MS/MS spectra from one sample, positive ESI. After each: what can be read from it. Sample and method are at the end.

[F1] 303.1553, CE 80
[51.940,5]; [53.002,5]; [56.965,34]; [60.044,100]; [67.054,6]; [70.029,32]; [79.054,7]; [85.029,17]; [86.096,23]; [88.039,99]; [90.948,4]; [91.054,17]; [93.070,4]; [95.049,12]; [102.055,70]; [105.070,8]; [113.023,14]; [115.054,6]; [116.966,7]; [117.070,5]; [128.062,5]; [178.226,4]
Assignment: Likely formula C13H22N2O6 ([M+H]+, ion C13H23N2O6+). Estimated probability 0.81.
Peak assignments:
  53.002 = C3HO+
  60.044 = C2H6NO+
  67.054 = C5H7+
  70.029 = C3H4NO+
  79.054 = C6H7+
  85.029 = C4H5O2+
  86.096 = C5H12N+
  88.039 = C3H6NO2+
  91.054 = C7H7+
  95.049 = C6H7O+
  102.055 = C4H8NO2+
  105.070 = C8H9+
  113.023 = C5H5O3+
  115.054 = C9H7+
  117.070 = C9H9+

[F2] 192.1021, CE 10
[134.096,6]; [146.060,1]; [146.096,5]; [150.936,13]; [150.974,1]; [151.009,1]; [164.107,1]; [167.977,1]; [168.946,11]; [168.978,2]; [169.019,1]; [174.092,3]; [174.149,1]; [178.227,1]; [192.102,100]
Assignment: Ion formula C11H14NO2+; adduct and structure open.

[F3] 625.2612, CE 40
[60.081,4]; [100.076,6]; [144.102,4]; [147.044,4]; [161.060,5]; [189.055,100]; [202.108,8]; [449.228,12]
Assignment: Neutral losses: C6H8O6 to 449.228. Tentative formulas, best first: C29H41N2O13+ 0.51. Assuming C29H41N2O13+: fragment formulas: 449.228 C23H33N2O7+, 202.108 C9H16NO4+, 189.055 C11H9O3+, 161.060 C10H9O2+, 147.044 C9H7O2+, 144.102 C7H14NO2+, 100.076 C5H10NO+. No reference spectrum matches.

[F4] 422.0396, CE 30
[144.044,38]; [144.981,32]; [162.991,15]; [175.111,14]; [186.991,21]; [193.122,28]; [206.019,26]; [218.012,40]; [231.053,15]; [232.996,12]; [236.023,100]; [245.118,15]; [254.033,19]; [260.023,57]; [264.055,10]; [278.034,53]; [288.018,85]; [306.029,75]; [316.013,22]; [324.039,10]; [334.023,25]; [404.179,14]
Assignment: Fragments with one fitting formula: 144.044 C9H6NO+. Tentative formulas, best first: C18H17ClN3O3S2+ 0.45. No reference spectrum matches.

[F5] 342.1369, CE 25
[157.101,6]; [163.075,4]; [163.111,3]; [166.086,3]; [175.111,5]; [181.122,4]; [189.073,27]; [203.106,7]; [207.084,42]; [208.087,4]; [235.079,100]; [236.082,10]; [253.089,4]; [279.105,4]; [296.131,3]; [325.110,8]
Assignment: Best ion formula, uncertain: C16H24NO5S+. Estimated probability 0.85.
Peak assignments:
  157.101 = C12H13+
  163.075 = C10H11O2+
  175.111 = C12H15O+
  189.073 = C12H13S+
  203.106 = C13H15O2+
  207.084 = C12H15OS+
  235.079 = C13H15O2S+
  253.089 = C13H17O3S+

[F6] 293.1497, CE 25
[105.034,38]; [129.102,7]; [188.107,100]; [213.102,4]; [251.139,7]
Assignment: [M+H]+ of C15H20N2O4, probably 2-acetamido-6-benzamidohexanoic acid, CC(=O)NC(CCCCNC(=O)c1ccccc1)C(=O)O. Estimated probability 0.72.
Structure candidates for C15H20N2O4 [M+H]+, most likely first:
  2-acetamido-6-benzamidohexanoic acid, CC(=O)NC(CCCCNC(=O)c1ccccc1)C(=O)O (0.72)
  something else (0.28)
Peak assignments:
  105.034 = C7H5O+ benzoyl
  129.102 = C6H13N2O+
  188.107 = C12H14NO+
  213.102 = C13H13N2O+
  251.139 = C13H19N2O3+

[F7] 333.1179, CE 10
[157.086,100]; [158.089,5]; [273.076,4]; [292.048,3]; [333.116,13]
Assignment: Neutral losses: C6H8O6 to 157.086. Fragments with one fitting formula: 157.086 C8H13O3+. Tentative formulas, best first: C14H21O9+ 0.39. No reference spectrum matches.

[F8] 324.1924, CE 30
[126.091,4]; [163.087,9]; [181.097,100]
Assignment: Tentative formulas, best first: C16H26N3O4+ 0.89. If right, neutral C16H25N3O4, [M+H]+. Assuming C16H26N3O4+: main product ions: 181.097 C9H13N2O2+, 163.087 C9H11N2O+, 126.091 C7H12NO+. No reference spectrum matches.

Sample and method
Study organism: Homo sapiens
Dataset: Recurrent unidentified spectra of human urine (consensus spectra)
